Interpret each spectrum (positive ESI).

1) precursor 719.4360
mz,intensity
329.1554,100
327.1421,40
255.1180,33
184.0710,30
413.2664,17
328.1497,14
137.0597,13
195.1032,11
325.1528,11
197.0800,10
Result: Formula: undetermined. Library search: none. Eluted at 9.7 min.

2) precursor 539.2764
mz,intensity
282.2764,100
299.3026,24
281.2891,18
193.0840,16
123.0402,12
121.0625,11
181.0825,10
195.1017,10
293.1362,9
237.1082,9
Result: Formula candidates: C27H43N2O7S+ (score 0.09, explains 89%). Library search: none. Eluted at 10.5 min.

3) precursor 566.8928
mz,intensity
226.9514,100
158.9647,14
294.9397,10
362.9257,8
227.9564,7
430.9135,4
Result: Reads as inorganic or metal-containing ion. Estimated probability 0.80. Eluted at 13.2 min.

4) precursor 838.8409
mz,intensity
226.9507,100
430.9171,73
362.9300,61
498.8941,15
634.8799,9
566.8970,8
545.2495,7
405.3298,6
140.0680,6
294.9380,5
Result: Likely salt cluster ion: C12H8O20F6Na11+. Estimated probability 0.89. Eluted at 13.2 min.

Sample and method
Instrument: maXis
Run details: method: LC-MS maXis; run type: blank
Title: Fecul Cultures with Microbially Conjugated Bile Acids
Keywords: Bile acid
